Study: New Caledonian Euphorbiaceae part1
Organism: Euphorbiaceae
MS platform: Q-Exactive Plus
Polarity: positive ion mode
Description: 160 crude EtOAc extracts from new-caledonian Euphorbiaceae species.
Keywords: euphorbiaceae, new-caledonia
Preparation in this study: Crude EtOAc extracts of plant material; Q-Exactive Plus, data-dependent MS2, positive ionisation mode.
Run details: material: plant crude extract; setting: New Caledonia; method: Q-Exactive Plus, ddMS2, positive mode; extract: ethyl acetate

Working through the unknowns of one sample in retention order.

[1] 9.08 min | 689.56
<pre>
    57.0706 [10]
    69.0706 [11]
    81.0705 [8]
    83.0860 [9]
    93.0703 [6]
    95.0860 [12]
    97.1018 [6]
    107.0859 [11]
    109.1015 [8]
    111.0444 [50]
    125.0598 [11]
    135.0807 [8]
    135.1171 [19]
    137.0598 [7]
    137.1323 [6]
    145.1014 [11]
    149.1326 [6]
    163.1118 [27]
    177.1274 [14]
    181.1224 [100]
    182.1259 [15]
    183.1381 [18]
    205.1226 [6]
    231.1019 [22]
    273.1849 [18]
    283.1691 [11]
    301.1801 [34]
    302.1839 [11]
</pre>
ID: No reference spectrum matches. No formula scored well. Small ions: 163.1118 C11H15O+, 149.1326 C11H17+, 145.1014 C11H13+, 137.1323 C10H17+, 135.0807 C9H11O+, 125.0598 C7H9O2+, 111.0444 C6H7O2+, 109.1015 C8H13+, 107.0859 C8H11+, 97.1018 C7H13+, 95.0860 C7H11+, 93.0703 C7H9+, 83.0860 C6H11+, 81.0705 C6H9+, 69.0706 C5H9+, 57.0706 C4H9+.

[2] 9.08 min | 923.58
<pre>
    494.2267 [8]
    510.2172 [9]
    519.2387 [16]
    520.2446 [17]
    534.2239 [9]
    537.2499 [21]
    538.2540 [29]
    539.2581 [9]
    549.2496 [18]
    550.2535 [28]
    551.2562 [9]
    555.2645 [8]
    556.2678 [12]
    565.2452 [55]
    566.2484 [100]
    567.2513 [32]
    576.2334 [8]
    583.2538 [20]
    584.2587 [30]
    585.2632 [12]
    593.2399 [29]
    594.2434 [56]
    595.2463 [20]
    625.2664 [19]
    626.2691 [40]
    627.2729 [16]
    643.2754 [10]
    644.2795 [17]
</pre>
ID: Tentative composition C55H77N4O8+. What was isolated is the M+2 isotope of that ion. (p = 0.69)

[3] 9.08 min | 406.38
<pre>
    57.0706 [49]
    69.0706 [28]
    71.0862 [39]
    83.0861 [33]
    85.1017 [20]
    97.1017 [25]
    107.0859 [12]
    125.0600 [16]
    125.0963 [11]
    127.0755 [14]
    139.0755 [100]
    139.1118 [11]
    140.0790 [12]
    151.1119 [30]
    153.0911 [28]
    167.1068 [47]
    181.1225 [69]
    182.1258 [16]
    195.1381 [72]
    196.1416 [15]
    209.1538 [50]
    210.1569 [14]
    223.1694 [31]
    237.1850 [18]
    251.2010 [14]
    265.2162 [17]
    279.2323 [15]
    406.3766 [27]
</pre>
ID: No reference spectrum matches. No formula scored well. Small ions: 151.1119 C10H15O+, 139.1118 C9H15O+, 127.0755 C7H11O2+, 125.0963 C8H13O+, 125.0600 C7H9O2+, 107.0859 C8H11+, 97.1017 C7H13+, 85.1017 C6H13+, 83.0861 C6H11+, 71.0862 C5H11+, 69.0706 C5H9+, 57.0706 C4H9+.

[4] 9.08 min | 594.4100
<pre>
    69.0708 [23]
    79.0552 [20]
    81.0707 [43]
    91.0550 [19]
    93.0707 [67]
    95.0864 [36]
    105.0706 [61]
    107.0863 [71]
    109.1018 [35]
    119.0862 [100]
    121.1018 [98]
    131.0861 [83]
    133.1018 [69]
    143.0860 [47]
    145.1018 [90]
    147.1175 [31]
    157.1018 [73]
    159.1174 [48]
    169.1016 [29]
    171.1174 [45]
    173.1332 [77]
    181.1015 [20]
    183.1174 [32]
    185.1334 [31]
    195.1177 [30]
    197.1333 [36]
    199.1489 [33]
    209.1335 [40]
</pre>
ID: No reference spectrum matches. No formula scored well. Small ions: 173.1332 C13H17+, 171.1174 C13H15+, 169.1016 C13H13+, 159.1174 C12H15+, 157.1018 C12H13+, 145.1018 C11H13+, 143.0860 C11H11+, 131.0861 C10H11+, 119.0862 C9H11+, 109.1018 C8H13+, 107.0863 C8H11+, 105.0706 C8H9+, 93.0707 C7H9+, 91.0550 C7H7+.

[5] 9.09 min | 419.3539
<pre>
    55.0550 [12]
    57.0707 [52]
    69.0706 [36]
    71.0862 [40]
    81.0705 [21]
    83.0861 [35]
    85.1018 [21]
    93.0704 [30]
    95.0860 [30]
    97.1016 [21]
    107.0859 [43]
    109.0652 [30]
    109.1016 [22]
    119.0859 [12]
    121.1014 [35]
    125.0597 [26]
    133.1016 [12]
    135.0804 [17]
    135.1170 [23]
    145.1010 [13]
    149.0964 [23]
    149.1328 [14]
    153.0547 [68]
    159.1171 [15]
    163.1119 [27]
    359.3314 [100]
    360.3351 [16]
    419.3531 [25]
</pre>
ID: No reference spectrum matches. No formula scored well. Small ions: 163.1119 C11H15O+, 159.1171 C12H15+, 153.0547 C8H9O3+, 149.1328 C11H17+, 149.0964 C10H13O+, 145.1010 C11H13+, 135.0804 C9H11O+, 125.0597 C7H9O2+, 119.0859 C9H11+, 109.1016 C8H13+, 109.0652 C7H9O+, 107.0859 C8H11+, 97.1016 C7H13+, 95.0860 C7H11+, 93.0704 C7H9+, 85.1018 C6H13+, 83.0861 C6H11+, 81.0705 C6H9+, 71.0862 C5H11+, 69.0706 C5H9+, 57.0707 C4H9+.

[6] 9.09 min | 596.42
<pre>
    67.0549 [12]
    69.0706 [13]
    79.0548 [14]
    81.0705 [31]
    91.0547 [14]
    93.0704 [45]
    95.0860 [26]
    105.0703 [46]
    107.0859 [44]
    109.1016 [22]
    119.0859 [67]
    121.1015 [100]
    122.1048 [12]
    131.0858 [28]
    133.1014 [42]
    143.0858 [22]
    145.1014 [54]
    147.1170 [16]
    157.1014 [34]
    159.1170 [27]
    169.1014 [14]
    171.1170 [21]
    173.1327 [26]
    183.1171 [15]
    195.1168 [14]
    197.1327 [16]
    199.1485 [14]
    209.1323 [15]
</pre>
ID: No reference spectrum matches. No formula scored well. Small ions: 173.1327 C13H17+, 171.1170 C13H15+, 169.1014 C13H13+, 159.1170 C12H15+, 157.1014 C12H13+, 145.1014 C11H13+, 143.0858 C11H11+, 131.0858 C10H11+, 119.0859 C9H11+, 109.1016 C8H13+, 107.0859 C8H11+, 105.0703 C8H9+, 95.0860 C7H11+, 93.0704 C7H9+, 91.0547 C7H7+, 81.0705 C6H9+, 79.0548 C6H7+, 69.0706 C5H9+, 67.0549 C5H7+.

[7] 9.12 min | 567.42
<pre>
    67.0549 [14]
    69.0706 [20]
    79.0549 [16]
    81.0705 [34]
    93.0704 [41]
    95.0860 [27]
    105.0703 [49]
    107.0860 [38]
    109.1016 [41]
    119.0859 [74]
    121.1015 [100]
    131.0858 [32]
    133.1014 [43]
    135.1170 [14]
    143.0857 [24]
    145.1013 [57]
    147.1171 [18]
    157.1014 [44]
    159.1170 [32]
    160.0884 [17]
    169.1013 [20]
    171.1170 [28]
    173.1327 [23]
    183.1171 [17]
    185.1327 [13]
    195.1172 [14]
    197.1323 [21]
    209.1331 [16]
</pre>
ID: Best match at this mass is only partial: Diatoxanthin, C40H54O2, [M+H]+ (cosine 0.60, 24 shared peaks). No formula scored well. Small ions: 173.1327 C13H17+, 171.1170 C13H15+, 169.1013 C13H13+, 159.1170 C12H15+, 157.1014 C12H13+, 145.1013 C11H13+, 143.0857 C11H11+, 131.0858 C10H11+, 119.0859 C9H11+, 109.1016 C8H13+, 107.0860 C8H11+, 105.0703 C8H9+, 95.0860 C7H11+, 93.0704 C7H9+, 81.0705 C6H9+, 79.0549 C6H7+, 69.0706 C5H9+, 67.0549 C5H7+.

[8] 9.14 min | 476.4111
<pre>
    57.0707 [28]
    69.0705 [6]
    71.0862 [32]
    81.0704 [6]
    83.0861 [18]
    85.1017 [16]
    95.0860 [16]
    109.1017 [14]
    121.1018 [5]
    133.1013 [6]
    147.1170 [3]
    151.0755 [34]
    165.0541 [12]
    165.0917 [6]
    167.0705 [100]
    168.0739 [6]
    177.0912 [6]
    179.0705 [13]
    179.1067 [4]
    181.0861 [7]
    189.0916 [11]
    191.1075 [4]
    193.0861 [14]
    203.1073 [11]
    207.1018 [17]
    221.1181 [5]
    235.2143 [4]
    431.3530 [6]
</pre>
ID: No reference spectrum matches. No formula scored well. Small ions: 165.0917 C10H13O2+, 109.1017 C8H13+, 95.0860 C7H11+, 85.1017 C6H13+, 83.0861 C6H11+, 81.0704 C6H9+, 71.0862 C5H11+, 69.0705 C5H9+.

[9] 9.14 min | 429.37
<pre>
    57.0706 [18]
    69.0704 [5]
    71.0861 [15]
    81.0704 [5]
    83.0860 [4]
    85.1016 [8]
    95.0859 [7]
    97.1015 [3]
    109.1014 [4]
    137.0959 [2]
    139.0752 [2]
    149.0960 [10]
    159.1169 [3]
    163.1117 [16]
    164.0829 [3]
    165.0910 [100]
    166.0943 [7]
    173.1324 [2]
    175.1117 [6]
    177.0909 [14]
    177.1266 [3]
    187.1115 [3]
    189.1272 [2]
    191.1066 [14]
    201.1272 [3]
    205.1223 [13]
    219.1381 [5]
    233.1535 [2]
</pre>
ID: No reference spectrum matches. No formula scored well. Small ions: 163.1117 C11H15O+, 149.0960 C10H13O+, 95.0859 C7H11+, 85.1016 C6H13+, 71.0861 C5H11+, 69.0704 C5H9+, 57.0706 C4H9+.

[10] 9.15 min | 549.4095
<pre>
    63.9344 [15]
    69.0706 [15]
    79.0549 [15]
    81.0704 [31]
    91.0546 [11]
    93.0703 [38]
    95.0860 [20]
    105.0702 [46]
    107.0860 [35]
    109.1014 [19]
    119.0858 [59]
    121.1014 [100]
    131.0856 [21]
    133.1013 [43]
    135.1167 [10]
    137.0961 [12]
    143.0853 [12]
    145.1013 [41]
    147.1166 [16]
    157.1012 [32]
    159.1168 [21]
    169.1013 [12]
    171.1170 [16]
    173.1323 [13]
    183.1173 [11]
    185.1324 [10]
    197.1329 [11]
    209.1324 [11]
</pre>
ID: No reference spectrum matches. No formula scored well. Small ions: 173.1323 C13H17+, 171.1170 C13H15+, 169.1013 C13H13+, 159.1168 C12H15+, 157.1012 C12H13+, 145.1013 C11H13+, 143.0853 C11H11+, 137.0961 C9H13O+, 131.0856 C10H11+, 119.0858 C9H11+, 109.1014 C8H13+, 107.0860 C8H11+, 105.0702 C8H9+, 95.0860 C7H11+, 93.0703 C7H9+, 91.0546 C7H7+, 81.0704 C6H9+, 79.0549 C6H7+, 69.0706 C5H9+.

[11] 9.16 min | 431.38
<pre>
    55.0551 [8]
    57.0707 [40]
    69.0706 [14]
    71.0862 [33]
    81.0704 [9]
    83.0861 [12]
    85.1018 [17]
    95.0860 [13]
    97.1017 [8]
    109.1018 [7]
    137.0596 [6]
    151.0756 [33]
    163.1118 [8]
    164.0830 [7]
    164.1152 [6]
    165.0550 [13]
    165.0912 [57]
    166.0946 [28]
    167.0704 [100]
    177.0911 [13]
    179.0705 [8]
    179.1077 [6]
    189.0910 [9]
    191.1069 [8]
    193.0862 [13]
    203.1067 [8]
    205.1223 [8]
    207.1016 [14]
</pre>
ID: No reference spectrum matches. No formula scored well. Small ions: 163.1118 C11H15O+, 109.1018 C8H13+, 97.1017 C7H13+, 95.0860 C7H11+, 85.1018 C6H13+, 83.0861 C6H11+, 81.0704 C6H9+, 71.0862 C5H11+, 69.0706 C5H9+.

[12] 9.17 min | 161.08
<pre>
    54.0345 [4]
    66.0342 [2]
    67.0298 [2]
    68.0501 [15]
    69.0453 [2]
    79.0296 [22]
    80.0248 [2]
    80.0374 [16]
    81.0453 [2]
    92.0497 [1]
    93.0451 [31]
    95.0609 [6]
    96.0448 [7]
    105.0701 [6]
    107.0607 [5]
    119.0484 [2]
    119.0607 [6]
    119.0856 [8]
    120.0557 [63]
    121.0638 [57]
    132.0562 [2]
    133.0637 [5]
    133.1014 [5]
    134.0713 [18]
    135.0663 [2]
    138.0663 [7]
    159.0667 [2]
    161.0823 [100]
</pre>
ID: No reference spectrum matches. No formula scored well. Small ions: 107.0607 C6H7N2+, 96.0448 C5H6NO+, 95.0609 C5H7N2+, 93.0451 C5H5N2+, 79.0296 C4H3N2+, 68.0501 C4H6N+, 54.0345 C3H4N+.

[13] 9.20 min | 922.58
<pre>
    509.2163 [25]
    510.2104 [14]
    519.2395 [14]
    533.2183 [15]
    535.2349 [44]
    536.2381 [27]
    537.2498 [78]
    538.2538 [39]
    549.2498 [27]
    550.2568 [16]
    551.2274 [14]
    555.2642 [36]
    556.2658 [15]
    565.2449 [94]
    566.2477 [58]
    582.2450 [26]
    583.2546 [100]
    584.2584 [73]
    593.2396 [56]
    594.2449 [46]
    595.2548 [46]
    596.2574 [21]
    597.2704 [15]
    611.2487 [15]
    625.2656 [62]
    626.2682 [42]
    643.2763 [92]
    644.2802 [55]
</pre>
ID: Tentative composition C55H77N4O8+. What was isolated is the M+1 isotope of that ion. (p = 0.69)

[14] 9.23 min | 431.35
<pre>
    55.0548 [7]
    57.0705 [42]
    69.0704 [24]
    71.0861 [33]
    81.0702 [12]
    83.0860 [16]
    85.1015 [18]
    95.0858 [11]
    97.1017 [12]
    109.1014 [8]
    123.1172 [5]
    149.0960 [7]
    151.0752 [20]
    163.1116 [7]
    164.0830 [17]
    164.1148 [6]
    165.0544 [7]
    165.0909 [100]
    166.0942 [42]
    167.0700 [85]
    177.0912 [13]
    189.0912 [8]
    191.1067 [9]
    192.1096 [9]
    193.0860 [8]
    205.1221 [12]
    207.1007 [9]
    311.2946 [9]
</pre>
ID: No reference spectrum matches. No formula scored well. Small ions: 109.1014 C8H13+, 97.1017 C7H13+, 95.0858 C7H11+, 85.1015 C6H13+, 83.0860 C6H11+, 81.0702 C6H9+, 71.0861 C5H11+, 69.0704 C5H9+, 57.0705 C4H9+, 55.0548 C4H7+.

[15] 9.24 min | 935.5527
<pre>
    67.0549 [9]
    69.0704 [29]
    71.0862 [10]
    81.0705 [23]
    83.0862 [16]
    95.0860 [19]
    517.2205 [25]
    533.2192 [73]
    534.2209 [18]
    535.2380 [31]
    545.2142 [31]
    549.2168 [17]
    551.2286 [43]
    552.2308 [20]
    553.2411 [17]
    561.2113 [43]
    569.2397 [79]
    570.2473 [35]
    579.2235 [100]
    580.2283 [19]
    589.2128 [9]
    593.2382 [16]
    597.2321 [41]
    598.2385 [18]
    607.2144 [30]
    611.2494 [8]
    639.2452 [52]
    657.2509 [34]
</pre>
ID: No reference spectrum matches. No formula scored well. Small ions: 95.0860 C7H11+, 83.0862 C6H11+, 81.0705 C6H9+, 71.0862 C5H11+, 69.0704 C5H9+, 67.0549 C5H7+.

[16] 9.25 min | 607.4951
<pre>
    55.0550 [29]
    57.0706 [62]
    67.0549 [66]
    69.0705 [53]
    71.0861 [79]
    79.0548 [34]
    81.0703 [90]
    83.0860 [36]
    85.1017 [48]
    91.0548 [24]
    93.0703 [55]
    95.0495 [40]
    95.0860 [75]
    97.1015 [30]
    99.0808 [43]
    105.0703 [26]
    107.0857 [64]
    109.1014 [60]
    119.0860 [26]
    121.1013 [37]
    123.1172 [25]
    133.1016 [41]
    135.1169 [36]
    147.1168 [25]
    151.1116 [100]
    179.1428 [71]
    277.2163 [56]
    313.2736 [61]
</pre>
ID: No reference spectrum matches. No formula scored well. Small ions: 119.0860 C9H11+, 109.1014 C8H13+, 107.0857 C8H11+, 105.0703 C8H9+, 99.0808 C6H11O+, 97.1015 C7H13+, 95.0860 C7H11+, 95.0495 C6H7O+, 93.0703 C7H9+, 91.0548 C7H7+, 85.1017 C6H13+, 83.0860 C6H11+, 81.0703 C6H9+, 79.0548 C6H7+, 71.0861 C5H11+, 69.0705 C5H9+, 67.0549 C5H7+, 57.0706 C4H9+, 55.0550 C4H7+.

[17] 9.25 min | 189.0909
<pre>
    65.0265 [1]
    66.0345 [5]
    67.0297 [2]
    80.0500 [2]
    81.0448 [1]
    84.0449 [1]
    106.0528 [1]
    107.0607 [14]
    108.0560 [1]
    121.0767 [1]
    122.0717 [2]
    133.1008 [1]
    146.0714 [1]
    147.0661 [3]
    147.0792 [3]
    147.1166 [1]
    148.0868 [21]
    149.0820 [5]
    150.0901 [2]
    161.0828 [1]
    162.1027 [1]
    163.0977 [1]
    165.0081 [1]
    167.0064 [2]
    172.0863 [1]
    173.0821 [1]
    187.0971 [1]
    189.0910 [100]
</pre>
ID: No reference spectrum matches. No formula scored well. Small ions: 148.0868 C8H10N3+, 80.0500 C5H6N+, 67.0297 C3H3N2+, 66.0345 C4H4N+.

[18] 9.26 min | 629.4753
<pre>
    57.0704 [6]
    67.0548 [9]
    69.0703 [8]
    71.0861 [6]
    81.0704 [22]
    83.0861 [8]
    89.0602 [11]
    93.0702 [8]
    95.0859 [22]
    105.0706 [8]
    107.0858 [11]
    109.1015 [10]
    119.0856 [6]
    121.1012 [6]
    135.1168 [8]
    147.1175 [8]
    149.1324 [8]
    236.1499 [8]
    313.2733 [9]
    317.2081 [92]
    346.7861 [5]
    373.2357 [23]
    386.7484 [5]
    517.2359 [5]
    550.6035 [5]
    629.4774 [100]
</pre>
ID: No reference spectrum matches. No formula scored well. Small ions: 149.1324 C11H17+, 119.0856 C9H11+, 109.1015 C8H13+, 107.0858 C8H11+, 105.0706 C8H9+, 95.0859 C7H11+, 93.0702 C7H9+, 89.0602 C4H9O2+, 83.0861 C6H11+, 81.0704 C6H9+, 71.0861 C5H11+, 69.0703 C5H9+, 67.0548 C5H7+, 57.0704 C4H9+.

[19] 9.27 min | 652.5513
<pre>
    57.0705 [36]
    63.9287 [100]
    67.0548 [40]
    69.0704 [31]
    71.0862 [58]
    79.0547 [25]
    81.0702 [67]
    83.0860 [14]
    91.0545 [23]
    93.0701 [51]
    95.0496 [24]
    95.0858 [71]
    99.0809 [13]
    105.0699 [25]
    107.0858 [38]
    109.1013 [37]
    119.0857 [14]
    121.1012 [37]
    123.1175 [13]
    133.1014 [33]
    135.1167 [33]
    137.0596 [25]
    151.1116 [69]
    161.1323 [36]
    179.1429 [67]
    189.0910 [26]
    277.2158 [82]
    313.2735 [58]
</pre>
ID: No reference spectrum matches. No formula scored well. Small ions: 161.1323 C12H17+, 119.0857 C9H11+, 109.1013 C8H13+, 107.0858 C8H11+, 105.0699 C8H9+, 99.0809 C6H11O+, 95.0858 C7H11+, 95.0496 C6H7O+, 93.0701 C7H9+, 91.0545 C7H7+, 83.0860 C6H11+, 81.0702 C6H9+, 79.0547 C6H7+, 71.0862 C5H11+, 69.0704 C5H9+, 67.0548 C5H7+, 57.0705 C4H9+.
